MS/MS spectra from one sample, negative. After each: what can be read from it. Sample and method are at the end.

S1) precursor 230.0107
	79.0179 19
	79.9567 16
	96.9604 18
	108.0220 999
	108.0453 18
	109.0241 30
	110.1083 21
	121.0269 33
	122.0615 25
	123.0455 16
	125.0601 19
	128.9434 15
	135.0918 27
	136.0169 20
	146.0604 29
	147.0450 24
	149.0612 130
	150.0300 41
	150.0545 78
	151.0397 955 C8H7O3-
	152.0417 78
	153.0547 38
	171.0674 21
	185.2131 20
	186.1232 18
	186.9989 21
	201.1113 16
ID: Likely formula C8H9NO5S ([M-H]-, ion C8H8NO5S-). This scan alone may not settle the call. Elutes at 2.6 min. Collision energy 15.
Possible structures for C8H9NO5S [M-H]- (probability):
Paracetamol sulfate, CC(=O)Nc1ccc(OS(=O)(=O)O)cc1 29%
2-Hydroxyacetanilide sulfate, CC(=O)Nc1ccccc1OS(=O)(=O)O 3%
none of these 68%

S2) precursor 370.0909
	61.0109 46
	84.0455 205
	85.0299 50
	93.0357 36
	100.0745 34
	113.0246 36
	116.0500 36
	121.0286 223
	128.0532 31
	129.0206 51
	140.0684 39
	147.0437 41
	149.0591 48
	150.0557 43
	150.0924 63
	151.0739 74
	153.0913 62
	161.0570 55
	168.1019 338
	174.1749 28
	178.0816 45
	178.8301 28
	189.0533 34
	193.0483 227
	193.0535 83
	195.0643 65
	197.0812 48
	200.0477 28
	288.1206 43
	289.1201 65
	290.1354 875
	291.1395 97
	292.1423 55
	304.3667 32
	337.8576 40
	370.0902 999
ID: Losses from the precursor: SO3 to 290.1354. Candidate ion formulas, none certain: C15H20N3O4S2- (95% of fragment height). Elutes at 2.6 min. Collision energy 15.

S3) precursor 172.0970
	60.0883 619
	93.0357 999 C6H5O-
	119.0517 928 C8H7O-
	145.6279 357
ID: Ion formula probably C8H14NO3-. Elutes at 2.7 min. Collision energy 15.

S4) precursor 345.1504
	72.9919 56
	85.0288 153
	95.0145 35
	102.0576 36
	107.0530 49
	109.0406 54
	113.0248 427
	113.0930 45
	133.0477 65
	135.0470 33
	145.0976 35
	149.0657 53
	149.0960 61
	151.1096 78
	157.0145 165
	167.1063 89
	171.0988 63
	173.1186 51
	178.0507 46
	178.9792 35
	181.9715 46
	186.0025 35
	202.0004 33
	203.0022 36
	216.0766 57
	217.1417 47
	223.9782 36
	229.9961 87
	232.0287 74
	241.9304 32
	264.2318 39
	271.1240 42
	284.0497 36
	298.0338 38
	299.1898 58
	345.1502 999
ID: Not annotated. Elutes at 2.8 min. Collision energy 15.

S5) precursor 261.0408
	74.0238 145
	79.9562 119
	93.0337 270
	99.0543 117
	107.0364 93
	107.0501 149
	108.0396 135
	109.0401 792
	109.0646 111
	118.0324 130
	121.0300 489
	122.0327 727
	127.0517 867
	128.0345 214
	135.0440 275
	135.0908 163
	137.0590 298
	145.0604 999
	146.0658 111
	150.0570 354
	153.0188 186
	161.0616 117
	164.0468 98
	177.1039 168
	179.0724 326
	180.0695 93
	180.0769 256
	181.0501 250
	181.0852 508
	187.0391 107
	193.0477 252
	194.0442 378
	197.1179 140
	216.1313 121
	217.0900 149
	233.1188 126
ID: Losses from the precursor: SO3 to 181.0852. Elutes at 2.6 min. Collision energy 15.

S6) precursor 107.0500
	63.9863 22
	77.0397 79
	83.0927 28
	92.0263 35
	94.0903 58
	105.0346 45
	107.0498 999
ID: The ion is C7H7O-. Elutes at 2.8 min. Collision energy 15.

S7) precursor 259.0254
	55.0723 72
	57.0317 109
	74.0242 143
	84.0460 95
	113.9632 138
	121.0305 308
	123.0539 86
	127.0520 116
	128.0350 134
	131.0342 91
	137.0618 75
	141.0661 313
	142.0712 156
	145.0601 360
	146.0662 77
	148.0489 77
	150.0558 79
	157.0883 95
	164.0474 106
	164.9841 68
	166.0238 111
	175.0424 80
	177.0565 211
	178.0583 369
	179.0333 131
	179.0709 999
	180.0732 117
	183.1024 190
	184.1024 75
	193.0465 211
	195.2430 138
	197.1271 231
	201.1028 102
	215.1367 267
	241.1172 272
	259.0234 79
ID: The ion is C10H11O6S-. This scan alone may not settle the call. Some main peaks are unassigned, so the spectrum may be mixed. Elutes at 2.6 min. Collision energy 15.

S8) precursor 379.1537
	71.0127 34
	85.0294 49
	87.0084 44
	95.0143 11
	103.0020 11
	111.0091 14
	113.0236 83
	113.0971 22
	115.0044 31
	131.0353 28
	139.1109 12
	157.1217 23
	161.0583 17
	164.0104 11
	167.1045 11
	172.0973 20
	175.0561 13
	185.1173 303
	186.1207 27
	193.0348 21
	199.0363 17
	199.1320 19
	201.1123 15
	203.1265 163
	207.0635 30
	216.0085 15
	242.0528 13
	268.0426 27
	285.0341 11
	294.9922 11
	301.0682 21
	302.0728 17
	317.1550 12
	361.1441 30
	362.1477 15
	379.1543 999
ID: Unassigned. Elutes at 3.1 min. Collision energy 15.

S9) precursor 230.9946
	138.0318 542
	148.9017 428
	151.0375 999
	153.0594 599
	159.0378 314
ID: The ion is C8H7O6S-. This scan alone may not settle the call. Some main peaks are unassigned, so the spectrum may be mixed. Elutes at 2.8 min. Collision energy 15.

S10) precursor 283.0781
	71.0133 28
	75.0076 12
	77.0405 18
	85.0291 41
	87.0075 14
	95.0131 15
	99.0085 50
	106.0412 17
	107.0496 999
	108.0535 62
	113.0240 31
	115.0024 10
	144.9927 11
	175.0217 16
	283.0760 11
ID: Candidate ion formulas, none certain: C8H15N2O9- (97% of fragment height). Elutes at 2.9 min. Collision energy 15.

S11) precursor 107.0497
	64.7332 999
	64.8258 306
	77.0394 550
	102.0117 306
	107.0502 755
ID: The ion is C7H7O-. This scan alone may not settle the call. Elutes at 3.0 min. Collision energy 15.

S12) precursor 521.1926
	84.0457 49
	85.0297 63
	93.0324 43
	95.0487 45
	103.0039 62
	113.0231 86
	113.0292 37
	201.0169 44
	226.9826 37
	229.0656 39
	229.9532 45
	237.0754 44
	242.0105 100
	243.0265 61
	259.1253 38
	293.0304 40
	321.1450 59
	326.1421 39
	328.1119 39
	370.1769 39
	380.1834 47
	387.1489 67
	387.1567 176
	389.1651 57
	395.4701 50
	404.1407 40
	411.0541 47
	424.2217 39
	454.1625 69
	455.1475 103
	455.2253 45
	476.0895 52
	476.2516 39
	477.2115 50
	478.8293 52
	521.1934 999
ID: No confident match or formula. Elutes at 2.6 min. Collision energy 15.

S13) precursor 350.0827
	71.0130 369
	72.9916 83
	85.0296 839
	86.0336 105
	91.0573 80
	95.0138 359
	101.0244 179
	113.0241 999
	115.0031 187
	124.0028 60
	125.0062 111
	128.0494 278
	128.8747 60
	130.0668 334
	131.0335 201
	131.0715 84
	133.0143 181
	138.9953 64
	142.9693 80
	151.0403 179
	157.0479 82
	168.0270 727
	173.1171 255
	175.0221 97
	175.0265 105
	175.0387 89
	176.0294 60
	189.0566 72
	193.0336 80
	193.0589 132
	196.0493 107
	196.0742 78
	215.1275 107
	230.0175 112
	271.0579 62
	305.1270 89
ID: Candidate ion formulas, none certain: C11H16N3O10- (90% of fragment height). Elutes at 2.8 min. Collision energy 15.

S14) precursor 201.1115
	80.0285 38
	108.0225 54
	113.0618 64 C6H9O2-
	122.0375 138
	123.0447 999 C7H7O2-
	124.0467 36
	125.0254 105
	125.0493 53
	125.0967 31
	137.0954 80
	137.1004 47
	145.0292 93
	155.1054 111
	157.0648 27
	160.1906 45
	161.0241 25
	161.0607 42
	188.0456 98
	201.1113 29 C10H17O4- (precursor)
ID: The ion is C10H17O4-. This scan alone may not settle the call. Elutes at 2.7 min. Collision energy 15.

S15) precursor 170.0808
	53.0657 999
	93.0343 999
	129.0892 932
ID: Ion formula probably C8H12NO3-. This scan alone may not settle the call. Some main peaks are unassigned, so the spectrum may be mixed. Elutes at 3.1 min. Collision energy 15.

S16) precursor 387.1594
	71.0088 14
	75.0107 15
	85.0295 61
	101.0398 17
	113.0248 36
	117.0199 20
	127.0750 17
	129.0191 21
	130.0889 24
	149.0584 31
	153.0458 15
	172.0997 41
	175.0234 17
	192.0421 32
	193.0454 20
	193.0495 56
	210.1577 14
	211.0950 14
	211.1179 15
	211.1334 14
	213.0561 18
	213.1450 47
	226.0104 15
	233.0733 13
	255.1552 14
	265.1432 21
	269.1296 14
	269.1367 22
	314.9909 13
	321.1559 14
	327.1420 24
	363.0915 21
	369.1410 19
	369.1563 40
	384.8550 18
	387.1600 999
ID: No annotation. Elutes at 2.7 min. Collision energy 15.

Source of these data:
MS platform: Waters SYNAPT G2-S
